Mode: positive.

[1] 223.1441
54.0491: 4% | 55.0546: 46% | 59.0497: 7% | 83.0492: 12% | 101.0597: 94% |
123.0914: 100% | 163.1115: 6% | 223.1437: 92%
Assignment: Peaks explained: 123.0914 C7H11N2+, 101.0597 C5H9O2+. Tentative composition C12H19N2O2+. RT = 0.8 min

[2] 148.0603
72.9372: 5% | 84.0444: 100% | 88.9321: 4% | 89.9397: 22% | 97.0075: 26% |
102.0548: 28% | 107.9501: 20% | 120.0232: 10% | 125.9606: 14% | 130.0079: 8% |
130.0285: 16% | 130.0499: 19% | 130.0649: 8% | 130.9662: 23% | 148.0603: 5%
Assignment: Neutral losses: H2O to 130.0499, CH2O2 to 102.0548, CH2O2 + H2O to 84.0444. Fragment formulas: 130.0499 C5H8NO3+, 102.0548 C4H8NO2+, 84.0444 C4H6NO+. Tentatively glutamic acid, NC(CCC(=O)O)C(=O)O (C5H9NO4, [M+H]+). Likely class: Carboxylic acids and derivatives. RT = 0.8 min.
Chance of each structure for C5H9NO4 [M+H]+: 0.61 glutamic acid, NC(CCC(=O)O)C(=O)O; 0.39 other

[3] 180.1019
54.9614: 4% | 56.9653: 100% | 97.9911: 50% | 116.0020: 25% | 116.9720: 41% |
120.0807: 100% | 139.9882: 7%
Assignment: Neutral losses: C2H4O2 to 120.0807. Ion C10H14NO2+, likely [M+H]+ of C10H13NO2; structure open. Some main peaks are unassigned, so the spectrum may be mixed. RT = 1.6 min

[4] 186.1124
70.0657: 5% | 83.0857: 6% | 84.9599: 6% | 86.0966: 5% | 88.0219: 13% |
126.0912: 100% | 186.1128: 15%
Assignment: Neutral losses: C2H4O2 to 126.0912. Ion C9H16NO3+, likely [M+H]+ of C9H15NO3; structure open. RT = 1.8 min

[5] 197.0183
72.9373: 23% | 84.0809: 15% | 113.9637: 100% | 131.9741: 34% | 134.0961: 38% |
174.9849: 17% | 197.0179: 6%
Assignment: Reads as inorganic or metal-containing ion. RT = 1.8 min

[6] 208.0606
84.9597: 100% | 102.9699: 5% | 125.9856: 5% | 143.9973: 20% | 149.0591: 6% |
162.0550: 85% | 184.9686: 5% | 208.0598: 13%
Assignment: Neutral losses: CH2O2 to 162.0550. Ion C10H10NO4+, likely [M+H]+ of C10H9NO4; structure open. Some main peaks are unassigned, so the spectrum may be mixed. RT = 2.3 min

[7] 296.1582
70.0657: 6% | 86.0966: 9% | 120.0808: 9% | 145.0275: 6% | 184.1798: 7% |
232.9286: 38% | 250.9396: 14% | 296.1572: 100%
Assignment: Low-mass fragments fit 86.0966 C5H12N+, 70.0657 C4H8N+. Commonly read as 86.0966 (leucine or isoleucine immonium), though other structures fit. RT = 2.3 min

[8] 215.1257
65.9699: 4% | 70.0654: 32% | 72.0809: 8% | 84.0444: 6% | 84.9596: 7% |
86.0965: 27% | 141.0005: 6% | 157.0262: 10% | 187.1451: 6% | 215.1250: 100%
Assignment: Low-mass fragments fit 86.0965 C5H12N+, 72.0809 C4H10N+, 70.0654 C4H8N+. Commonly read as 86.0965 (leucine or isoleucine immonium), 70.0654 (proline immonium), though other structures fit. RT = 2.3 min

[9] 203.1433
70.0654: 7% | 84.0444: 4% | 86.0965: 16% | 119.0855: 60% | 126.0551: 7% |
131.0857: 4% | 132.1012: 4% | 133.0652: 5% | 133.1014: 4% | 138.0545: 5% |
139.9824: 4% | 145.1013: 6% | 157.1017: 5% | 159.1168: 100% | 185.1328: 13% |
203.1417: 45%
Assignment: Neutral losses: H2O to 185.1328. Low-mass fragments fit 159.1168 C12H15+, 145.1013 C11H13+, 119.0855 C9H11+. RT = 3.0 min

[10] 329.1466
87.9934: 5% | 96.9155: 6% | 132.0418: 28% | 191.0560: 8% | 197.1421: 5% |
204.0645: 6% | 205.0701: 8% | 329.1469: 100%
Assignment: Peaks explained: 204.0645 C11H10NO3+, 132.0418 C6H7NNaO+. Ion C16H22N2NaO4+, likely [M+Na]+ of C16H22N2O4; structure open. Likely class: Carboxylic acids and derivatives. RT = 3.1 min

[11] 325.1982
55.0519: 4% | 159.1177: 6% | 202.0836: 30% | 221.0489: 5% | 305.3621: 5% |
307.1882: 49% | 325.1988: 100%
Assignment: Neutral losses: H2O to 307.1882. Tentatively Gemcabene, CC(C)(CCCCOCCCCC(C)(C)C(=O)O)C(=O)O or a related isomer (C16H30O5, [M+Na]+). RT = 3.5 min.
Chance of each structure for C16H30O5 [M+Na]+: 0.48 Gemcabene, CC(C)(CCCCOCCCCC(C)(C)C(=O)O)C(=O)O; 0.52 other

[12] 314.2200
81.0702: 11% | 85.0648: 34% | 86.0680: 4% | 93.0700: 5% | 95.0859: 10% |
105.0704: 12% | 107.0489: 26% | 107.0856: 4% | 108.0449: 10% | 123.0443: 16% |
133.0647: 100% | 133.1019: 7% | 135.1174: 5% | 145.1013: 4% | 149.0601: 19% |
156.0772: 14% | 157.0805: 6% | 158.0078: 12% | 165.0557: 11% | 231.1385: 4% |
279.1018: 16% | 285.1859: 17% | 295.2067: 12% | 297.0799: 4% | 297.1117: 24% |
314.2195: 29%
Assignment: Tentative composition C21H29O2+. What was isolated is the M+1 isotope of that ion. RT = 3.6 min

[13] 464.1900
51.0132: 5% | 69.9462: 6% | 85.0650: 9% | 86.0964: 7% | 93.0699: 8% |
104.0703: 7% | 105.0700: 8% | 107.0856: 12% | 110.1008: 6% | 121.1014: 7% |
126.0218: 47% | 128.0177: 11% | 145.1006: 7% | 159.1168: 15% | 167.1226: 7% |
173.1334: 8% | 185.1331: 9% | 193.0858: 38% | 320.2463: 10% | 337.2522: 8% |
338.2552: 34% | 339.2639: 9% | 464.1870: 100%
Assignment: Low-mass fragments fit 159.1168 C12H15+, 107.0856 C8H11+, 85.0650 C5H9O+. RT = 3.8 min

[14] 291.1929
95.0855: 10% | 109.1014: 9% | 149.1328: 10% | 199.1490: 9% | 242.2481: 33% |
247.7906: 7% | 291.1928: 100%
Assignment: Low-mass fragments fit 149.1328 C11H17+, 109.1014 C8H13+, 95.0855 C7H11+. RT = 5.2 min

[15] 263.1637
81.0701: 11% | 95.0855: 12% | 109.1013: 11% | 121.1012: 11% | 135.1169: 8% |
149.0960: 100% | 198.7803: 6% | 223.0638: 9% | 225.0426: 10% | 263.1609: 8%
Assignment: Ion C16H23O3+, likely [M+H]+ of C16H22O3; structure open. RT = 5.9 min.
Chance of each structure for C16H22O3 [M+H]+: 0.06 Cc1cc(C)c2c(c1C)OC(C)(CCC(=O)O)CC2 (in silico); 0.05 CC(=CCc1c(O)cc(C)c(C)c1C)CCC(=O)O; 0.89 other

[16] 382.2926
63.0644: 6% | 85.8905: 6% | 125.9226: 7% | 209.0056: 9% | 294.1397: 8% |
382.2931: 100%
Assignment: Composition C20H41NNaO4+; not identified further. This ion alone may not settle the call. RT = 6.3 min

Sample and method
Source: Rattus
MS platform: Q Exactive
Preparation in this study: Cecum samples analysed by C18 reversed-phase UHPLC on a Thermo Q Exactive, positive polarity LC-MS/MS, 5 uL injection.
Material: cecum
Method: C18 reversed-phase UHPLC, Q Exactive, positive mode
Data set: SEED - Rat Cecum
